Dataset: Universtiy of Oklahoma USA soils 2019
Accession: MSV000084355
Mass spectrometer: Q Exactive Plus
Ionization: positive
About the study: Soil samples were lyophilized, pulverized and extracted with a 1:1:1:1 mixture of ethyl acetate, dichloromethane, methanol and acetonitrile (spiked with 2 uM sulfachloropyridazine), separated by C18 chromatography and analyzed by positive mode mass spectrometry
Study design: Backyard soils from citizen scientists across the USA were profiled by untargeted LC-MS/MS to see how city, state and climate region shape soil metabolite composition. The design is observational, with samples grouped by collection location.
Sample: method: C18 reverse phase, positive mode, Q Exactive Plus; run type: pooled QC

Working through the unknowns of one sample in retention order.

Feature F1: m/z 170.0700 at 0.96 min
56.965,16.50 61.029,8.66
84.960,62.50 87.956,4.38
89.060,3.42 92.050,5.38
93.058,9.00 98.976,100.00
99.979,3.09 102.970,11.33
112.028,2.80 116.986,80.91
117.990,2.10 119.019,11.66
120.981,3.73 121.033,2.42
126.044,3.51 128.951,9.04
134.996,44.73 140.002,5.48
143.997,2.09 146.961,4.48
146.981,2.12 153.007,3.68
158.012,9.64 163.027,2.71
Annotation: By mass alone: 92.050 C6H6N+, 61.029 C2H5O2+.

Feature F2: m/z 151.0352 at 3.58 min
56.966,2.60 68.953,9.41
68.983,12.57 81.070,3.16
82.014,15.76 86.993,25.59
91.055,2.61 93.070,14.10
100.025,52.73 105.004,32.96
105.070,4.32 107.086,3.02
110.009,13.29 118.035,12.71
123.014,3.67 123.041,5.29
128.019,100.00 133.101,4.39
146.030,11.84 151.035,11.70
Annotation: Likely magnesium adduct ion: MgC5H7N2O2+. Estimated probability 0.79.

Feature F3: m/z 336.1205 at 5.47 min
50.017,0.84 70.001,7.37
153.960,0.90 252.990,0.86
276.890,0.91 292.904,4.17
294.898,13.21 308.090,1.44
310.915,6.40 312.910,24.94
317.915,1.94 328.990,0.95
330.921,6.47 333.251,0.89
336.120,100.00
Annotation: Ion formula C18H19NNaO4+; adduct and structure open. Another ion of the same compound would help confirm this.

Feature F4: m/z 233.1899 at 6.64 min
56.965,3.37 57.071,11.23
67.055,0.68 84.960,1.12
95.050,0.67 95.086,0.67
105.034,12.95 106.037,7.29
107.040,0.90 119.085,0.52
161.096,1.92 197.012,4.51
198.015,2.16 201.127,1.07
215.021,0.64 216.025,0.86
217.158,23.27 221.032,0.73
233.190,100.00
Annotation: Likely formula C16H24O ([M+H]+, ion C16H25O+). Estimated probability 0.86.
Chance of each structure for C16H24O [M+H]+: 1-(3,5-ditert-butylphenyl)ethanone, CC(=O)c1cc(C(C)(C)C)cc(C(C)(C)C)c1 0.34; not listed 0.66
Peak formulas, by exact mass: 233.190 = C16H25O+ precursor; 217.158 = C15H21O+; 161.096 = C11H13O+; 105.034 = C7H5O+; 57.071 = C4H9+

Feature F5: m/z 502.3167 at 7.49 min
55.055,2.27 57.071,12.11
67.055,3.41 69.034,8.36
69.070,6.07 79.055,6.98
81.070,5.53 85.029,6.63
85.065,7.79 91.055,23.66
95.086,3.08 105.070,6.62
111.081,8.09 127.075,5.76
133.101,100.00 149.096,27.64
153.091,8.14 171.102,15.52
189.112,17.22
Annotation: Likely CCCc1ccc(C2OC(C(O)CO)C3OC(c4ccc(CCC)cc4)OC(CCC)C3O2)cc1 (C29H40O6, [M+NH4]+). Estimated probability 0.80.
Chance of each structure for C29H40O6 [M+NH4]+: CCCc1ccc(C2OC(C(O)CO)C3OC(c4ccc(CCC)cc4)OC(CCC)C3O2)cc1 0.80; not listed 0.20
Peak formulas, by exact mass: 189.112 = C9H17O4+; 171.102 = C9H15O3+; 153.091 = C9H13O2+; 149.096 = C10H13O+; 133.101 = C10H13+; 127.075 = C7H11O2+; 111.081 = C7H11O+; 105.070 = C8H9+; 91.055 = C7H7+ benzyl/tropylium; 85.065 = C5H9O+; 85.029 = C4H5O2+; 81.070 = C6H9+; 79.055 = C6H7+; 69.070 = C5H9+; 69.034 = C4H5O+; 57.071 = C4H9+

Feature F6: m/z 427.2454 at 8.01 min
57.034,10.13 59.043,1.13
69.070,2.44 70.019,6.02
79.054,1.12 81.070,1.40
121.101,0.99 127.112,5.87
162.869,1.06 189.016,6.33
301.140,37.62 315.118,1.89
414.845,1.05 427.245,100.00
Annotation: Tentative composition C24H36NaO5+. This scan alone may not settle the call.

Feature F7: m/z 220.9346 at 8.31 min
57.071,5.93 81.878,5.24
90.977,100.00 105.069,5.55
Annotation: Likely inorganic or metal-containing ion. Estimated probability 0.65.

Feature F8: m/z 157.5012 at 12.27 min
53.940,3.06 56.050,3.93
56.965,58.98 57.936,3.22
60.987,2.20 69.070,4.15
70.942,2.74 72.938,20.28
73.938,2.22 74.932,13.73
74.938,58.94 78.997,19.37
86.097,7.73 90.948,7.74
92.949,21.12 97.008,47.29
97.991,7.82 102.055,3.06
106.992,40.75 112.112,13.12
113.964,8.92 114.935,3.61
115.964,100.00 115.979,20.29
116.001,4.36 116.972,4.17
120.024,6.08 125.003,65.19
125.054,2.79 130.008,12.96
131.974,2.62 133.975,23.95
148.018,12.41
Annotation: No annotation.
